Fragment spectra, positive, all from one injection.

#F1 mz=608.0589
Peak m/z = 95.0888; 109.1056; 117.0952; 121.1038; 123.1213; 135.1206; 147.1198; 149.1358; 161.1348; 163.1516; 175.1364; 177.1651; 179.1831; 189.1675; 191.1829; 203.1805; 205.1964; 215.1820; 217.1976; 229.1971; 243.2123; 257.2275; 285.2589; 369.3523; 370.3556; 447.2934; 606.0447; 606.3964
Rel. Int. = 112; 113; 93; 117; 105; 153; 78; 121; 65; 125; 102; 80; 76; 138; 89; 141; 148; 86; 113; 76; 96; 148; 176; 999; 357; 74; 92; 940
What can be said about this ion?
No formula scored well. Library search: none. It comes off at 507 s.

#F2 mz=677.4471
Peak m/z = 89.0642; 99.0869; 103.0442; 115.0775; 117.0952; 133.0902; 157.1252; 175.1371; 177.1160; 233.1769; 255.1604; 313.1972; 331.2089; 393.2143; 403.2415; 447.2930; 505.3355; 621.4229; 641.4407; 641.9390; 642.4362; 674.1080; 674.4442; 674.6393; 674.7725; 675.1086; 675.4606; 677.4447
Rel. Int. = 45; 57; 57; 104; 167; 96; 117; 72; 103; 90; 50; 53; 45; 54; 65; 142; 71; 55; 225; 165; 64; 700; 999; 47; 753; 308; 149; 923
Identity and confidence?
No formula scored well. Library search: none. It comes off at 531 s.

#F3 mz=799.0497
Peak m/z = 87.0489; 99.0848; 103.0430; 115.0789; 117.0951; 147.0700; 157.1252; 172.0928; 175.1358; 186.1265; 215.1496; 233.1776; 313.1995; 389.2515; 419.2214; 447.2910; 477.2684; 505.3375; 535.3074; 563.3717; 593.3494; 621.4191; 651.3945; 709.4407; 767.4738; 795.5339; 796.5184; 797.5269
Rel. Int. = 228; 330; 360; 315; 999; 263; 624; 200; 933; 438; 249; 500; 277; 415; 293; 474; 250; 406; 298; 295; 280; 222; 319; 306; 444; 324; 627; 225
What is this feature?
No formula scored well. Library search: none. It comes off at 534 s.

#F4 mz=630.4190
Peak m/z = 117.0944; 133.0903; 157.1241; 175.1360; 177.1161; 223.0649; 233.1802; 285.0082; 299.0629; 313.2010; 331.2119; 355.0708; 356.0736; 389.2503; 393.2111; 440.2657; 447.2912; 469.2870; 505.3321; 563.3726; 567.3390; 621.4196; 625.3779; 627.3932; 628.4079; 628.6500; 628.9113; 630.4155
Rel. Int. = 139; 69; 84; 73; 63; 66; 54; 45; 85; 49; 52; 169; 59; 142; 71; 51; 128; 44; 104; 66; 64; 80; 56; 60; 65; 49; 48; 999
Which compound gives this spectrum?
Reads as siloxane background ion. This scan alone may not settle the call. It comes off at 540 s.

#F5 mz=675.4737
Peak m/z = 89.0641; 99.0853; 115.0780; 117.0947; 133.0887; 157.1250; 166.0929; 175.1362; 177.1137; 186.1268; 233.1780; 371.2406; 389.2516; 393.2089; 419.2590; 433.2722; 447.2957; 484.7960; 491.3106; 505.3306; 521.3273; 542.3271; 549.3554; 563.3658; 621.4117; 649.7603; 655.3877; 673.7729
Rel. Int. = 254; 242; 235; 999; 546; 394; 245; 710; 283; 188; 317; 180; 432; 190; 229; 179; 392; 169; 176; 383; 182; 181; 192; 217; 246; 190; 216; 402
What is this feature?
No formula scored well. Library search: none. It comes off at 547 s.

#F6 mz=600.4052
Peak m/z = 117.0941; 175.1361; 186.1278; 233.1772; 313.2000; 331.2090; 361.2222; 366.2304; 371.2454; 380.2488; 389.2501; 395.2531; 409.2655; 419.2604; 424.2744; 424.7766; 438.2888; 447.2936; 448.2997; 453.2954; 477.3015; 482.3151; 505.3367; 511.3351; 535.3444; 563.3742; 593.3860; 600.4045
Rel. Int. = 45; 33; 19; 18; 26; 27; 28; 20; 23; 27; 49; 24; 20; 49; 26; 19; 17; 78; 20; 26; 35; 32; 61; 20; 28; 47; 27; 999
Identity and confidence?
Candidate ion formulas, none certain: C32H59NO7P+ 0.11. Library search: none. It comes off at 586 s.

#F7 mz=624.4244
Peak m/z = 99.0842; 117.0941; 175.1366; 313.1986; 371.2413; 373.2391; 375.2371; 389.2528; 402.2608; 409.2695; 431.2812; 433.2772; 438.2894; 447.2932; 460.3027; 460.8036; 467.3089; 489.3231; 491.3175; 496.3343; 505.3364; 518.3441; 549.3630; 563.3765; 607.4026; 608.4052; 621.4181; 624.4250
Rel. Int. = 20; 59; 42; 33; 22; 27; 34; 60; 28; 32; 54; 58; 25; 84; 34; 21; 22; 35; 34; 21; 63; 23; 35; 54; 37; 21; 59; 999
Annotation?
Losses from the precursor: NH3 to 607.4026. Candidate ion formulas, none certain: C38H58NO6+ 0.09. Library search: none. It comes off at 610 s.

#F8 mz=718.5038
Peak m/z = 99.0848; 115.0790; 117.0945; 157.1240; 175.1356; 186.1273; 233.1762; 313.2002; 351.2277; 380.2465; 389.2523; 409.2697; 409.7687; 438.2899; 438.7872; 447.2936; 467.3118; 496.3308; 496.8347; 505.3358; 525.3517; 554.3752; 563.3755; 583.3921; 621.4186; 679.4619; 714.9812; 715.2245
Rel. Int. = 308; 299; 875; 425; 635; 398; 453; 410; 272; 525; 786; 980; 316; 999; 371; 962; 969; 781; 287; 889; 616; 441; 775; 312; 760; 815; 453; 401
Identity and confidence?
Candidate ion formulas, none certain: C38H73NO9P+ 0.30. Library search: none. It comes off at 703 s.

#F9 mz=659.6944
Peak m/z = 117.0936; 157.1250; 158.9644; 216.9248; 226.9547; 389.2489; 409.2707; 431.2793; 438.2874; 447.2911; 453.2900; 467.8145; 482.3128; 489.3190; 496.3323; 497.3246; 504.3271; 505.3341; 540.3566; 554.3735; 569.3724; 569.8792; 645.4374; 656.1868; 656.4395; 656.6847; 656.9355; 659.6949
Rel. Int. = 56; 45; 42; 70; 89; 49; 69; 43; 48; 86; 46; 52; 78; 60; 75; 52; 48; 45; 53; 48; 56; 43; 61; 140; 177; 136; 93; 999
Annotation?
No formula scored well. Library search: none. It comes off at 719 s.

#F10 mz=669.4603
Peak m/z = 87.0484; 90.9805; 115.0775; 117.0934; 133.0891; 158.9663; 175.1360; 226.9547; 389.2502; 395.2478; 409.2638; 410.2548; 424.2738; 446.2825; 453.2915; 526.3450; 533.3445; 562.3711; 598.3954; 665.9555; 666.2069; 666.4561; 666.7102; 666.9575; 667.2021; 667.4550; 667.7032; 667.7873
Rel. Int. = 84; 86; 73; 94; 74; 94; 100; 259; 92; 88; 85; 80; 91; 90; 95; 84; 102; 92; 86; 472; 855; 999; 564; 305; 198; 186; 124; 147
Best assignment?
No formula scored well. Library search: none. It comes off at 721 s.

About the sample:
Organism or sample type: Mus musculus
Acquired on: impact
Extract: 50% methanol
Material: feces
Health: healthy
Latitude and longitude as deposited: 32.84 N, 117.26 W
Treatment: uninfected control
Infection phase: post
Method: LC-MS C18 positive ESI, maXis Impact
Time: day 49 post-infection
Repository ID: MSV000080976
